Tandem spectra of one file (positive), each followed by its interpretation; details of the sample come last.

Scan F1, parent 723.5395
146.9818 1
500.4833 1
540.4759 24
664.4689 34 C36H68NNaO6P+ (C3H9N lost)
721.2496 1
723.5424 100 precursor
-> A weak lead: SM 34:2;O2, C39H77N2O6P, [M+Na]+. Eluted at 314 s.

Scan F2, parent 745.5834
86.0955 1
163.1117 1 C11H15O+
184.0728 35 C5H15NO4P+
219.1776 1
463.3292 8 C23H48N2O5P+
471.2470 2
526.2939 2
527.2966 3
576.2560 1
577.2707 3
633.3336 2
686.4177 1
687.5342 2 C39H76O7P+ (C2H6N2 lost)
689.3947 7
713.4916 2
715.4962 1
727.5733 5 C41H80N2O6P+ (H2O lost)
727.5981 3
736.5065 1
743.2154 1
745.5831 100 precursor
-> C41H82N2O7P+; most likely C41H81N2O7P as [M+H]+. No structure assigned. A better scan would help confirm this. Eluted at 302 s.

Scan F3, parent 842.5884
184.0728 15 C5H15NO4P+
203.1231 1
222.0989 1 C8H16NO6+
361.2759 1 C23H37O3+
643.2870 8
650.4579 1 C37H65NO6P+
672.4495 1
702.4633 2
742.5177 1 C44H73NO6P+
782.4492 2
783.4517 1
824.4974 1
824.5828 7 C46H83NO9P+ (H2O lost)
842.5867 100 precursor
-> Ion formula probably C46H85NO10P+. Eluted at 287 s.

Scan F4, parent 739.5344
184.0736 5
556.4613 15
680.4610 32 C36H68NNaO7P+ (C3H9N lost)
681.5487 6
721.5196 2
739.5342 100 precursor
-> Probably SM 34:2;O3, C39H77N2O7P, as [M+Na]+. Eluted at 301 s.

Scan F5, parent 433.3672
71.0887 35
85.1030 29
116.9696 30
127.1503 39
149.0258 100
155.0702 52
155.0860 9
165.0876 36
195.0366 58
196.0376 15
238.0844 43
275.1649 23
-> Ion formula probably C28H49O3+. A better scan would help confirm this. Eluted at 298 s.

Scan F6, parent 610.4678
165.0909 31 C10H13O2+
165.1147 2
416.2026 8
431.3873 100 C29H51O2+
593.4319 17
610.4636 29 precursor
-> Tentatively Cc1c(C)c2c(c(C)c1OC1OC(CO)C(O)C(O)C1O)CCC(C)(CCCC(C)CCCC(C)CCCC(C)C)O2 or a related isomer (C35H60O7, [M+NH4]+). Eluted at 298 s.
Ranked candidates for C35H60O7 [M+NH4]+: Cc1c(C)c2c(c(C)c1OC1OC(CO)C(O)C(O)C1O)CCC(C)(CCCC(C)CCCC(C)CCCC(C)C)O2, p=0.68; Cc1c(C)c2c(c(C)c1OC1OC(C(O)CO)C(O)C1O)CCC(C)(CCCC(C)CCCC(C)CCCC(C)C)O2, p=0.05; not listed, p=0.27

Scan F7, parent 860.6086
184.0722 3
262.2538 16 C18H32N+
264.2698 5 C18H34N+
280.2683 1
488.4820 3
500.4822 9 C34H62NO+
502.4938 1
518.4926 63 C34H64NO2+
536.5046 9 C34H66NO3+
600.5225 2
680.5552 5
698.5515 2
723.5493 1
800.4742 2
800.5233 4
801.4399 3
801.4968 2
802.5123 2
839.9084 2
842.5972 72 C46H84NO12+ (H2O lost)
857.8878 1
860.6115 100 precursor
-> A weak lead: Hex2Cer 34:2;O2, C46H85NO13, [M+H]+. Eluted at 322 s.

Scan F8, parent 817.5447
184.0724 2 C7H10N3O3+
195.0360 12
196.0391 4
217.1584 4 C15H21O+
219.1743 33 C15H23O+
336.1921 2 C17H26N3O4+
346.1777 4 C18H24N3O4+
554.3613 3
564.3422 15 C33H46N3O5+
576.2730 3 C32H38N3O7+
623.3522 3
632.3317 7 C36H46N3O7+
675.1071 2
688.3976 10 C40H54N3O7+
691.0057 3
720.5356 25
744.4600 6 C44H62N3O7+ (C4H11N lost)
757.4747 2
758.4255 3
772.5209 5
782.5093 6 C48H68N3O6+ (H2O + NH3 lost)
817.5470 100 precursor
-> Ion formula probably C48H73N4O7+. A better scan would help confirm this. Eluted at 319 s.

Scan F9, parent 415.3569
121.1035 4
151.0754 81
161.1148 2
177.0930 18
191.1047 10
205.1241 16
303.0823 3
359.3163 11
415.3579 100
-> Formula candidates: C28H47O2+, score 0.23. Eluted at 302 s.

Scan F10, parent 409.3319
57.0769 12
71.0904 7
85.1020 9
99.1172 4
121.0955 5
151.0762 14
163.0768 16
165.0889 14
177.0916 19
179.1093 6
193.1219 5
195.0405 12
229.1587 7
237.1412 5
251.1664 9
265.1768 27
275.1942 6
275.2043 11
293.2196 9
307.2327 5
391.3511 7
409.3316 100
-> Ion formula probably C25H45O4+. A better scan would help confirm this. Eluted at 298 s.

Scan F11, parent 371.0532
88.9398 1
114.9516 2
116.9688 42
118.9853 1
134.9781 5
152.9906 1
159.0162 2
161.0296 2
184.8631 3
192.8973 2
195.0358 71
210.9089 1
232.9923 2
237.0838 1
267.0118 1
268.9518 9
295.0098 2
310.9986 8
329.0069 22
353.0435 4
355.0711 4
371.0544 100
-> Reads as metal adduct ion. Eluted at 295 s.

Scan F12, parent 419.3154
57.0733 11
71.0888 26
85.1026 20
127.1481 22 C9H19+
149.0234 100 C8H5O3+
167.0345 3
275.1640 33 C17H23O3+
293.1738 8 C17H25O4+
314.9914 2
419.3151 87 precursor
-> Likely Diisononyl phthalate, CC(C)CCCCCCOC(=O)c1ccccc1C(=O)OCCCCCCC(C)C or a close isomer (C26H42O4, [M+H]+). Class: Benzene and substituted derivatives. Eluted at 290 s.
Ranked candidates for C26H42O4 [M+H]+: Diisononyl phthalate, CC(C)CCCCCCOC(=O)c1ccccc1C(=O)OCCCCCCC(C)C, p=0.76; Bis(3,5,5-trimethylhexyl) phthalate, CC(CCOC(=O)c1ccccc1C(=O)OCCC(C)CC(C)(C)C)CC(C)(C)C, p=0.08; not listed, p=0.16

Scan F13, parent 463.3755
83.0868 2
97.1079 3
125.0607 7 C7H9O2+
125.1339 2
127.0443 4
127.0728 2
137.0617 4
167.0712 7 C9H11O3+
177.0912 4 C11H13O2+
179.0712 3 C10H11O3+
203.1459 2
287.1930 2
319.3462 1
337.3490 7 C23H45O+
342.0136 1
380.2050 2
399.3605 10
403.3611 16
417.3737 6 C28H49O2+ (CH2O2 lost)
427.3577 8 C29H47O2+ (2 H2O lost)
445.3701 41 C29H49O3+ (H2O lost)
463.3796 100 precursor
-> C29H51O4+; most likely C29H50O4 as [M+H]+. No structure assigned. A better scan would help confirm this. Eluted at 296 s.
Ranked candidates for C29H50O4 [M+H]+: CC1=C(C)C(=O)C2(CCC(C)(O)CCCC(C)CCCC(C)CCCC(C)C)OC2(C)C1=O, p=0.11; Alpha-Tocospiro A, CC(=O)C1(O)C(C)=C(C)C(=O)C12CCC(C)(CCCC(C)CCCC(C)CCCC(C)C)O2, p=0.10; CC1=C(CCC(C)(O)CCCC(C)CCCC(C)CCCC(C)C)C(=O)C2(C)OC2(C)C1=O, p=0.10; CC(=O)C12OC(C)(CCCC(C)CCCC(C)CCCC(C)C)CCC1(O)C(=O)C(C)=C2C, p=0.05; CC1=C2CCC(C)(CCCC(C)CCCC(C)CCCC(C)C)OC23OC3(C)C(C)(O)C1=O, p=0.03; not listed, p=0.61

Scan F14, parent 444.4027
71.0903 3
121.1026 11
121.1144 2
139.1095 4
185.1181 100 C10H17O3+
203.1251 8
250.1161 2
297.2397 14
315.2513 12
427.3789 45 C26H51O4+ (NH3 lost)
427.3991 19
-> Ion formula probably C26H54NO4+. Another ion of the same compound would help confirm this. Eluted at 333 s.

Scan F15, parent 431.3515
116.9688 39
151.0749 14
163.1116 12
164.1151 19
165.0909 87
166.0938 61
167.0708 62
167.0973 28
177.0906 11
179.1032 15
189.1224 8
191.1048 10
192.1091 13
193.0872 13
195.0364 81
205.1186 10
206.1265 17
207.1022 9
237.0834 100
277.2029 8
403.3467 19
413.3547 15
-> The ion is C28H47O3+. A better scan would help confirm this. Eluted at 325 s.

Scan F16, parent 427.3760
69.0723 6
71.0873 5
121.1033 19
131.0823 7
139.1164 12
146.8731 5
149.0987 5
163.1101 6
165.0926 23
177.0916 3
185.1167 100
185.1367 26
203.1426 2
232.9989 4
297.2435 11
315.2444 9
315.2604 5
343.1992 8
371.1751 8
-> Formula candidates: C26H51O4+, score 0.13. Eluted at 332 s.

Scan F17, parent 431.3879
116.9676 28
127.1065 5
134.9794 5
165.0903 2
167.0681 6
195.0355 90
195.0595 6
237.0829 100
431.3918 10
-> Ion formula probably C29H51O2+. Some main peaks are unassigned, so the spectrum may be mixed. Eluted at 298 s.

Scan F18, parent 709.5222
486.4756 3
526.4586 25 C33H61NNaO2+
650.4535 31 C35H66NNaO6P+ (C3H9N lost)
650.4807 4
707.3051 2
709.5264 100 precursor
-> C38H75N2NaO6P+; most likely C38H75N2O6P as [M+Na]+. No structure assigned. Eluted at 297 s.

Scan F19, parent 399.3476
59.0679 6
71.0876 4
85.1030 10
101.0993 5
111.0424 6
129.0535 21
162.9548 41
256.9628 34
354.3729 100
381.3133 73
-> The ion is C24H47O4+. A better scan would help confirm this. Eluted at 301 s.

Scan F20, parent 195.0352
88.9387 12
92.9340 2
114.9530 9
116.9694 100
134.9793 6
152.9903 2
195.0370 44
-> Reads as inorganic or metal-containing ion. Eluted at 295 s.

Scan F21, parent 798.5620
86.1078 1
124.9993 1
184.0738 25 C5H15NO4P+
538.5032 1
556.5494 1
565.2504 1
621.3100 3
780.4693 1
780.5568 51 C44H79NO8P+ (H2O lost)
796.0398 3
798.5610 100 precursor
-> C44H81NO9P+; most likely C44H80NO9P as [M+H]+. No structure assigned. Class: Glycerophospholipids. Eluted at 284 s.

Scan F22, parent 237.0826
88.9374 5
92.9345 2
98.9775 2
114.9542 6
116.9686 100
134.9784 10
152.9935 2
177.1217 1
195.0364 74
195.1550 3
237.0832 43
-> Likely calcium adduct ion: CaC8H21O3S+. Eluted at 300 s.

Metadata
Species: Homo sapiens
Material: plasma
Method: QTOF positive mode
Dataset: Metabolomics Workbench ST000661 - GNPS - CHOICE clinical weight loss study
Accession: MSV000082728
